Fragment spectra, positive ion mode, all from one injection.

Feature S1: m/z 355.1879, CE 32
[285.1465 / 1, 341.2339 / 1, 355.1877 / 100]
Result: Tentative composition C20H28NaO4+. Estimated probability 0.62. Retention time: 778 s.
Peaks: 285.1465: C16H22NaO3+; 355.1877: C20H28NaO4+ precursor

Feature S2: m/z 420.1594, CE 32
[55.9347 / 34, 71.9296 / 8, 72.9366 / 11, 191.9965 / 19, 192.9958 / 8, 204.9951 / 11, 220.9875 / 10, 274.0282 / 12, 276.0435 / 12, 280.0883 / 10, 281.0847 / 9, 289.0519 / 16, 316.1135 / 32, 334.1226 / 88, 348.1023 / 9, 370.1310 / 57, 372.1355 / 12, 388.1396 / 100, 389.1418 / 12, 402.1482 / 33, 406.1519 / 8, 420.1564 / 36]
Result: Probably not a sample metabolite as such: iron adduct ion, FeC18H35NO4Cl+. Estimated probability 0.83. Retention time: 781 s.

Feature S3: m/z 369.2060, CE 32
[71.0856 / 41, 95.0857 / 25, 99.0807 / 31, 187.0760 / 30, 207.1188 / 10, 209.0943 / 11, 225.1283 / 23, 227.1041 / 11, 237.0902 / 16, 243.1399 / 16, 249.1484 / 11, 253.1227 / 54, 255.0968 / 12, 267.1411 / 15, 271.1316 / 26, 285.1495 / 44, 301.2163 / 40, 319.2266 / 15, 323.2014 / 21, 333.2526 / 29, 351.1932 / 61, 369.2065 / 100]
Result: Ion formula C23H29O4+; adduct and structure open. Estimated probability 0.99. The spectrum may be mixed. Retention time: 778 s.
Peaks: 71.0856: C5H11+; 95.0857: C7H11+; 99.0807: C6H11O+; 187.0760: C12H11O2+; 225.1283: C16H17O+; 237.0902: C16H13O2+; 249.1484: C15H21O3+; 253.1227: C17H17O2+; 285.1495: C18H21O3+; 323.2014: C22H27O2+; 369.2065: C23H29O4+ precursor

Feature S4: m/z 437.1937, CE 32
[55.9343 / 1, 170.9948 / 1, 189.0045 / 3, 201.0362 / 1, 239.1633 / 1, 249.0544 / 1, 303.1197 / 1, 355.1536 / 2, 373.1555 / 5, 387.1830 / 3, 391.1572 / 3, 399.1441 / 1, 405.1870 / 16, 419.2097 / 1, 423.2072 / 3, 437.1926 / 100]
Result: Tentative composition C24H30NaO6+. This ion alone may not settle the call. Retention time: 786 s.

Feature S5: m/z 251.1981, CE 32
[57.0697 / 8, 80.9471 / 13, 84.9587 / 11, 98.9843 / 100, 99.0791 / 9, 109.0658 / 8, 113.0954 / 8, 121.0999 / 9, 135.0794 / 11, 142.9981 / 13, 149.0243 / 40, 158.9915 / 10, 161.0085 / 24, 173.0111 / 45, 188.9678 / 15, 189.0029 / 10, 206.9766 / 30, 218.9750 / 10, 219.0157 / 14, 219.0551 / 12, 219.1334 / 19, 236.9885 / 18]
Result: Low-mass fragments fit 57.0697 C4H9+. No formula scored well. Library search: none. The spectrum may be mixed. Retention time: 785 s.

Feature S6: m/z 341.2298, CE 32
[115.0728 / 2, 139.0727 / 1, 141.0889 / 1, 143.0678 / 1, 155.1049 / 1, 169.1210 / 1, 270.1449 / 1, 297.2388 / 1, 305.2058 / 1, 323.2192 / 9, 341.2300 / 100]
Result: Mass differences fit H2O to 323.2192. Ranked ion formulas (unconfirmed): C17H34NaO5+ (score 0.31, explains 64%). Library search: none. Retention time: 781 s.

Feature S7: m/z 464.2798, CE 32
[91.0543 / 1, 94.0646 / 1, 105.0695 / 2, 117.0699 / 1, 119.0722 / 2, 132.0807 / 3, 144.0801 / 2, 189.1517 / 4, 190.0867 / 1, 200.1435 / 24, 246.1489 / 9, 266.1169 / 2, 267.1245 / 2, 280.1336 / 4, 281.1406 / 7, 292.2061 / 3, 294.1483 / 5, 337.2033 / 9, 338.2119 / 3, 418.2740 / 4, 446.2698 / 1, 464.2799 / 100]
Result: Likely formula C29H37NO4 ([M+H]+, ion C29H38NO4+). Estimated probability 0.88. The spectrum may be mixed. Retention time: 784 s.
Peaks: 91.0543: C7H7+; 94.0646: C6H8N+; 105.0695: C8H9+; 117.0699: C9H9+; 132.0807: C9H10N+; 144.0801: C10H10N+; 189.1517: C13H19N+•; 190.0867: C11H12NO2+; 200.1435: C14H18N+; 246.1489: C15H20NO2+; 266.1169: C17H16NO2+; 280.1336: C18H18NO2+; 281.1406: C18H19NO2+•; 292.2061: C21H26N+; 294.1483: C19H20NO2+; 337.2033: C22H27NO2+•; 338.2119: C22H28NO2+; 418.2740: C28H36NO2+; 446.2698: C29H36NO3+; 464.2799: C29H38NO4+ precursor

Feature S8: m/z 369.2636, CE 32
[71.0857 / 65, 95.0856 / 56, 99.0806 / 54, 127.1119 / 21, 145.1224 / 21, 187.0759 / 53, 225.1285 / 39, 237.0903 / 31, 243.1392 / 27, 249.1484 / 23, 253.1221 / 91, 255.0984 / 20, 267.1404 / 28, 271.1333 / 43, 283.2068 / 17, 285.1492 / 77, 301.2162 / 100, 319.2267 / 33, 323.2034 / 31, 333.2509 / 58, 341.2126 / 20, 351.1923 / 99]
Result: Tentative composition C21H37O5+. This scan alone may not settle the call. Retention time: 778 s.

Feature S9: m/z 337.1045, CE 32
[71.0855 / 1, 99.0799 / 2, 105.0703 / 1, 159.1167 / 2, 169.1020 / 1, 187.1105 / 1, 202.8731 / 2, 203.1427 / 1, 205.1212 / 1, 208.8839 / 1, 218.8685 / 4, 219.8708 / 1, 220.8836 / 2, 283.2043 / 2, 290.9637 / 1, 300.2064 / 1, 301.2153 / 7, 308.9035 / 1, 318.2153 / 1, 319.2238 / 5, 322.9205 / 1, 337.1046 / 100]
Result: Ion formula C18H18NaO5+; adduct and structure open. This ion alone may not settle the call. The spectrum may be mixed. Retention time: 778 s.

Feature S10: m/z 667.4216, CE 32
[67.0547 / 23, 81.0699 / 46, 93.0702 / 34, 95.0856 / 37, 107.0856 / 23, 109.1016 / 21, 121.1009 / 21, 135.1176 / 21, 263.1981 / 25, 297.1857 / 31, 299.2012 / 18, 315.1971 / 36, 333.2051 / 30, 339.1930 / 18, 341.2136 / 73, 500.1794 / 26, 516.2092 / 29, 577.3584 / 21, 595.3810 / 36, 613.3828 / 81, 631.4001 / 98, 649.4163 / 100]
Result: Mass differences fit 2 H2O to 631.4001. Low-mass fragments fit 121.1009 C9H13+, 109.1016 C8H13+, 107.0856 C8H11+, 95.0856 C7H11+, 93.0702 C7H9+, 81.0699 C6H9+, 67.0547 C5H7+. No formula scored well. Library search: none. Retention time: 780 s.

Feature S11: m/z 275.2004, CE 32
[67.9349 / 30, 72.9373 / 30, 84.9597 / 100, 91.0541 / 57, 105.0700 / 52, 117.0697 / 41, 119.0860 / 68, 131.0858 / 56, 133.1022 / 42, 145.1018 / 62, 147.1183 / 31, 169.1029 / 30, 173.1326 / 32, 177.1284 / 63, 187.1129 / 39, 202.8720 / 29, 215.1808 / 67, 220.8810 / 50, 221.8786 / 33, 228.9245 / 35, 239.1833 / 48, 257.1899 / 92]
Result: Ion formula C18H27O2+; adduct and structure open. Estimated probability 0.99. Retention time: 783 s.
Peaks: 91.0541: C7H7+; 105.0700: C8H9+; 117.0697: C9H9+; 119.0860: C9H11+; 131.0858: C10H11+; 133.1022: C10H13+; 145.1018: C11H13+; 173.1326: C13H17+; 177.1284: C12H17O+; 187.1129: C13H15O+; 257.1899: C18H25O+

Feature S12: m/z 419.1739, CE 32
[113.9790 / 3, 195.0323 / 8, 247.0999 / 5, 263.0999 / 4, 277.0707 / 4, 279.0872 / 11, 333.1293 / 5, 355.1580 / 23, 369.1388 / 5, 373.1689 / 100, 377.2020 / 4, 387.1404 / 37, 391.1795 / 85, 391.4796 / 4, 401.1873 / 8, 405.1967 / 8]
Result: Mass differences fit CO to 391.1795, CH2O2 to 373.1689, CH2O2 + H2O to 355.1580. No formula scored well. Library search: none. Retention time: 781 s.

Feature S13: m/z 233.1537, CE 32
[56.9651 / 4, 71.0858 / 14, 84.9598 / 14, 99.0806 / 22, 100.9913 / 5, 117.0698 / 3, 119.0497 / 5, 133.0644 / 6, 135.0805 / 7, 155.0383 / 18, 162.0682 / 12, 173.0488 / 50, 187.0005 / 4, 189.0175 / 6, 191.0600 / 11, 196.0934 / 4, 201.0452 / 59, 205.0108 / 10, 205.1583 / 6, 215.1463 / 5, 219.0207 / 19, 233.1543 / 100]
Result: Tentative composition C15H21O2+. Some main peaks are unassigned, so the spectrum may be mixed. Retention time: 782 s.

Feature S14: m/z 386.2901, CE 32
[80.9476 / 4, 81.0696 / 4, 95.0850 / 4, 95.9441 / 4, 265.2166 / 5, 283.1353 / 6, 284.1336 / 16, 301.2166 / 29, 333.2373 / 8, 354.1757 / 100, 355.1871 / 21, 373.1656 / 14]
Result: Tentative composition C21H40NO5+. This ion alone may not settle the call. Some main peaks are unassigned, so the spectrum may be mixed. Retention time: 783 s.

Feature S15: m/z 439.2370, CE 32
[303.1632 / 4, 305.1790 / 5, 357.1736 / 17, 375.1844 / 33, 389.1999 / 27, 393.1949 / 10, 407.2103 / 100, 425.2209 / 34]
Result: Mass differences fit CH4O to 407.2103. Ranked ion formulas (unconfirmed): C21H35N4O4S+ (score 0.16, explains 94%). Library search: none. Retention time: 782 s.

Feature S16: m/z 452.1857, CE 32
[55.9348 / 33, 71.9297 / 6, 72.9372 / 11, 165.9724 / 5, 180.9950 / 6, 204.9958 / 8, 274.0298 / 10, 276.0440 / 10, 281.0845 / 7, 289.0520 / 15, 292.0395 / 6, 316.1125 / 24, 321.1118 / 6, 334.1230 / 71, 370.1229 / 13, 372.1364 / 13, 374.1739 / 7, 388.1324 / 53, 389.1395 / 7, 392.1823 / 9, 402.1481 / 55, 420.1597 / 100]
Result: Probably not a sample metabolite as such: iron adduct ion, FeC17H37N4O4Cl+. Estimated probability 0.75. Retention time: 781 s.

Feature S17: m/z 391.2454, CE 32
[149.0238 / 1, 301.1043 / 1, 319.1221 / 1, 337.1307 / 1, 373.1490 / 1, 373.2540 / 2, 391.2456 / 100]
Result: Tentative composition C21H36NaO5+. This ion alone may not settle the call. Retention time: 782 s.

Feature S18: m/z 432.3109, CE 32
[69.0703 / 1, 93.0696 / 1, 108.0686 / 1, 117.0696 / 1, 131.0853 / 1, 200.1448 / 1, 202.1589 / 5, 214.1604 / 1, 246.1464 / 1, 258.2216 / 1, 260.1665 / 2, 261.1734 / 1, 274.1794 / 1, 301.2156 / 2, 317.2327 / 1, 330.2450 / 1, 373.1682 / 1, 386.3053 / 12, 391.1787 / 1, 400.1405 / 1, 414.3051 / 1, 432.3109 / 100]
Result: Likely formula C26H41NO4 ([M+H]+, ion C26H42NO4+). Estimated probability 0.82. Retention time: 781 s.
Peaks: 69.0703: C5H9+; 93.0696: C7H9+; 117.0696: C9H9+; 131.0853: C10H11+; 202.1589: C14H20N+; 258.2216: C18H28N+; 274.1794: C17H24NO2+; 301.2156: C20H29O2+; 386.3053: C25H40NO2+; 432.3109: C26H42NO4+ precursor

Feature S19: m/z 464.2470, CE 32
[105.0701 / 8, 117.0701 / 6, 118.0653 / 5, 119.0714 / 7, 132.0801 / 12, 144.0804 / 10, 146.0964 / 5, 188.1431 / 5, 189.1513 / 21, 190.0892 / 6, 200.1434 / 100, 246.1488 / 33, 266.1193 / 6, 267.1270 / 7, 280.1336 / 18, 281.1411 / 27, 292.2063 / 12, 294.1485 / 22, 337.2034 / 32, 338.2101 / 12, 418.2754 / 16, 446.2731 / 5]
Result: Low-mass fragments fit 144.0804 C10H10N+, 117.0701 C9H9+, 105.0701 C8H9+. Ranked ion formulas (unconfirmed): C25H38NO5S+ (score 0.33, explains 78%). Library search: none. Retention time: 784 s.

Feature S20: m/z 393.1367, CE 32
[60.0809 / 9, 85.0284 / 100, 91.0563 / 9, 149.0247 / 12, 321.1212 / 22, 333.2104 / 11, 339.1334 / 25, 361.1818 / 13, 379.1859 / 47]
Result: Low-mass fragments fit 85.0284 C4H5O2+, 60.0809 C3H10N+. No formula scored well. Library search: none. The spectrum may be mixed. Retention time: 783 s.

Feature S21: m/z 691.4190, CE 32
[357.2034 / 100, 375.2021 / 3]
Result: Tentative composition C40H60NaO8+. Estimated probability 0.85. Retention time: 780 s.
Peaks: 357.2034: C20H30NaO4+

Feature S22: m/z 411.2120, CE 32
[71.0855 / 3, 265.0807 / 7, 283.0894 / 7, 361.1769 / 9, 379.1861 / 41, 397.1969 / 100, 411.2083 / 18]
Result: Mass differences fit CH4O to 379.1861. No formula scored well. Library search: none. Retention time: 780 s.

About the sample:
Sample origin: Homo sapiens
MS platform: Thermo Q Exactive HF-X Orbitrap
Preparation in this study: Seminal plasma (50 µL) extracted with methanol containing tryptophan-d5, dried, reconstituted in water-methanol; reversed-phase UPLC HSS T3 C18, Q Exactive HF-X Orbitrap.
Sample metadata: birth outcome: Not-live birth; material: seminal plasma; clinical group: low semen quality; chromatography: Reversed phase; Acquity UPLC HSS T3 C18 (100 x 2.1mm, 1.8um); seminal quality: LSQ
Title: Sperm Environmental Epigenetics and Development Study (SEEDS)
